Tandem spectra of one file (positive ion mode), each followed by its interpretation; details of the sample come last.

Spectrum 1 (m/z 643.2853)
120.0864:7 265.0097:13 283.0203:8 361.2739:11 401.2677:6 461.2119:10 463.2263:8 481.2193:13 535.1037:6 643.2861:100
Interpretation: Tentative composition C29H49NaO12P+. A better scan would help confirm this. RT 7.0 min.

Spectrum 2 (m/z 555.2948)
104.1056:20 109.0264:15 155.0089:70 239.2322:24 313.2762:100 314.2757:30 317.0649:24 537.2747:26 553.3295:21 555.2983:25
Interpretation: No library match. Formula: undetermined. RT 7.2 min.

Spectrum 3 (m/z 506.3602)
86.0950:10 104.1069:62[C5H14NO+] 124.9965:21 136.9304:8 166.0591:10 184.0733:55[C5H15NO4P+] 185.0741:8 337.2669:8 487.2683:8 506.3616:100[precursor]
Interpretation: The ion is C26H53NO6P+. Class: Glycerophospholipids. (p = 1.00). RT 7.2 min.

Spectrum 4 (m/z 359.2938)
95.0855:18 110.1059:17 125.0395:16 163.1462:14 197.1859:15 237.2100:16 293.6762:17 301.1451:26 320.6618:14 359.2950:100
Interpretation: Tentative composition C24H39O2+. A better scan would help confirm this. Some main peaks are unassigned, so the spectrum may be mixed. RT 7.9 min.

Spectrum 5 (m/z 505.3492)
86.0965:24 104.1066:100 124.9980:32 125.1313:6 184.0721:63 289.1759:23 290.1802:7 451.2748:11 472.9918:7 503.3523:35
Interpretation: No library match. Formula: undetermined. Fragments with one fitting formula: 104.1066 C5H14NO+, 86.0965 C5H12N+. Possible markers: 104.1066 (choline). RT 7.9 min.

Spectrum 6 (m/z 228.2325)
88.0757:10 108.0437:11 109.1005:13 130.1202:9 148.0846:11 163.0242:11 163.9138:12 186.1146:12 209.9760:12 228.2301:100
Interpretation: Tentative composition C14H30NO+. A better scan would help confirm this. RT 8.0 min.

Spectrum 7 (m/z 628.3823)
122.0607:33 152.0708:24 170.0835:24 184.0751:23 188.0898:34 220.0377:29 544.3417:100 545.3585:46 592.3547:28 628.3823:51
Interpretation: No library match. Formula: undetermined. Fragments with one fitting formula: 152.0708 C8H10NO2+. RT 8.1 min.

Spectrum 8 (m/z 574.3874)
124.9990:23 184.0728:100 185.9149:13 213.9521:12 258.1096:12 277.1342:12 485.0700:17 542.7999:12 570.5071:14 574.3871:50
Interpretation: Tentatively the lipid LPC 22:3 (C30H56NO7P, [M+H]+). RT 8.1 min.

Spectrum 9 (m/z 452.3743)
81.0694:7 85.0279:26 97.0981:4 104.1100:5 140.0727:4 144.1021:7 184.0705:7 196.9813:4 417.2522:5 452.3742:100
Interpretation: Tentative composition C27H50NO4+. RT 8.2 min.

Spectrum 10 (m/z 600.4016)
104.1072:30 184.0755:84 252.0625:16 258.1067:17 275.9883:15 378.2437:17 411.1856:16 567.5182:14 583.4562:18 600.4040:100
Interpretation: Tentative composition C32H59NO7P+. RT 8.4 min.

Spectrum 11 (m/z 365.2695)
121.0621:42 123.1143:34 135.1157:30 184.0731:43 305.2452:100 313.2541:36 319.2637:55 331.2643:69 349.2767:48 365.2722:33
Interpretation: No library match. Formula: undetermined. Losses from the precursor: CH2O2 to 319.2637. Fragments with one fitting formula: 135.1157 C10H15+. RT 8.5 min.

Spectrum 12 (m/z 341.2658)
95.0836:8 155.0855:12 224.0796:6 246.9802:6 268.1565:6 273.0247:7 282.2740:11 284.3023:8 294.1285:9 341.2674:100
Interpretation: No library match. Formula: undetermined. RT 8.5 min.

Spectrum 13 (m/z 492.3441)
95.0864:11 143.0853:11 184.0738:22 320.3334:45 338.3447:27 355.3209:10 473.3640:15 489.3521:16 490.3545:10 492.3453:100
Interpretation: Tentative composition C25H51NO6P+. A better scan would help confirm this. RT 8.6 min.

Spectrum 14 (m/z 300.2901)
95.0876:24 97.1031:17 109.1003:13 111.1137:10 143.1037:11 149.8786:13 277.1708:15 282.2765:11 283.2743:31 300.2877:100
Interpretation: The ion is C18H38NO2+. RT 8.7 min.

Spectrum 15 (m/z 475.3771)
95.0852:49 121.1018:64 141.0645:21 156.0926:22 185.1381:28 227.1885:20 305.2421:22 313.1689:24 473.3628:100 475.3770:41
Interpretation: Tentative composition C30H51O4+. A better scan would help confirm this. RT 8.8 min.

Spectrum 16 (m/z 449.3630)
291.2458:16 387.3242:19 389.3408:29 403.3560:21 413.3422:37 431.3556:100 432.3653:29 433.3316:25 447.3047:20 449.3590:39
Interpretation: Tentative composition C28H49O4+. RT 8.9 min.

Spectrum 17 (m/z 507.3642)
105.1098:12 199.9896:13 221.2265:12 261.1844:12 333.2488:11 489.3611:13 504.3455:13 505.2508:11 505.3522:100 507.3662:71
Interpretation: Tentative composition C28H52NaO6+. Another ion of the same compound would help confirm this. RT 8.9 min.

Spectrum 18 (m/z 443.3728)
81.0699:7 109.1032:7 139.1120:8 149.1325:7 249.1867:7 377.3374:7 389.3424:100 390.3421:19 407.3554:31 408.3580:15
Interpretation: Tentative composition C26H51O5+. RT 9.1 min.

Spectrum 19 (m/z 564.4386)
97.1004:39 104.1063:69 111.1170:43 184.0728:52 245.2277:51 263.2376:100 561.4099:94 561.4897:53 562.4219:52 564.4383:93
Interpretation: Probably LPC O-22:1, C30H62NO6P, as [M+H]+. RT 9.6 min.

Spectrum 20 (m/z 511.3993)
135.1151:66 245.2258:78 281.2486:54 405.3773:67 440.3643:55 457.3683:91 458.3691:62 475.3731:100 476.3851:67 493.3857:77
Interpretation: Tentative composition C30H55O6+. RT 10.0 min.

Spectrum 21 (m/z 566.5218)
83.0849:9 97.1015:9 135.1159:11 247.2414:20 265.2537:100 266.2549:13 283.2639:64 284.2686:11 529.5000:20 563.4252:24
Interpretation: Tentative composition C36H69O4+. The selected precursor is its M+1 isotope peak. RT 10.3 min.

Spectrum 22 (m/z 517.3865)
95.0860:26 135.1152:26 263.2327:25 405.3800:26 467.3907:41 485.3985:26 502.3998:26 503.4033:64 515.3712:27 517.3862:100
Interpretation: Tentative composition C32H53O5+. A better scan would help confirm this. Some main peaks are unassigned, so the spectrum may be mixed. RT 10.7 min.

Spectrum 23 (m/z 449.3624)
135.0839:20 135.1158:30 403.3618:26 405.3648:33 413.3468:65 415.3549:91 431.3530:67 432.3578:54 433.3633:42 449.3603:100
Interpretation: The ion is C28H49O4+. RT 10.8 min.

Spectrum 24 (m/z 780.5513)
86.0964:7[C5H12N+] 124.9999:9 146.9816:26[C2H5NaO4P+] 184.0730:100 185.0762:6 575.5037:7[C37H67O4+] 597.4847:12 598.4921:3 721.4811:5 780.5518:57[precursor]
Interpretation: Tentative composition C42H80NNaO8P+. Class: Glycerophospholipids. (p = 0.62). RT 11.0 min.

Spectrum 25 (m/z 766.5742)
124.9997:6[C2H6O4P+] 146.9818:2 184.0729:100[C5H15NO4P+] 185.0749:8 186.0793:8 627.5370:6 758.5759:3 762.5833:5 763.5952:3 766.5722:22[precursor]
Interpretation: The ion is C44H81NO7P+. Class: Glycerophospholipids. A better scan would help confirm this. (p = 0.97). RT 11.4 min.

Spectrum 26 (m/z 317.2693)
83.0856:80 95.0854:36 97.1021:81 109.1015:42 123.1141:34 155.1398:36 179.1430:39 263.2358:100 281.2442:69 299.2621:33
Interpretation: The ion is C18H37O4+. A better scan would help confirm this. RT 11.7 min.

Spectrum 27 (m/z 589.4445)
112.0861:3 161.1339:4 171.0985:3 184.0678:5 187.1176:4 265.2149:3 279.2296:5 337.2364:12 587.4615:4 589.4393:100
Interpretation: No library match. Formula: undetermined. Fragments with one fitting formula: 112.0861 C5H10N3+. RT 11.7 min.

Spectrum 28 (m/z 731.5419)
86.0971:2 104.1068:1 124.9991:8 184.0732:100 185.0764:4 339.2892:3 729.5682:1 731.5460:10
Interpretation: The ion is C40H77NO8P+. Class: Glycerophospholipids. The selected precursor is its M+1 isotope peak. (p = 0.97). RT 12.5 min.

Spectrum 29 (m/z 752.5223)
86.0963:3 95.0868:3 124.9990:7[C2H6O4P+] 146.9826:7 184.0733:100[C5H15NO4P+] 361.2769:7 390.2731:3 547.4703:3 569.4561:7[C37H61O4+] 752.5281:22[precursor]
Interpretation: C42H75NO8P+; most likely C42H74NO8P as [M+H]+. No structure assigned. Class: Glycerophospholipids. A better scan would help confirm this. (p = 0.84). RT 12.7 min.

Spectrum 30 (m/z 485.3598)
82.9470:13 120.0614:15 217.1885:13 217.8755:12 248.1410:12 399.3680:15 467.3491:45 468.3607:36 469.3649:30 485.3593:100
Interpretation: Tentative composition C29H50NaO4+. RT 12.8 min.

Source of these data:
Organism or sample type: Homo sapiens
Mass spectrometer: maXis 4G
Study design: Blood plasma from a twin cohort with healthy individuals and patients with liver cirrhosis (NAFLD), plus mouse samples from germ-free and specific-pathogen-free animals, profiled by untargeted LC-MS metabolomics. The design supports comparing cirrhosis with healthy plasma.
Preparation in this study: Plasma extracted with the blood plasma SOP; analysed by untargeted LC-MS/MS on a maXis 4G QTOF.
Clinical group: liver cirrhosis
Material: blood plasma
Data set: Nobel twin study blood plasma
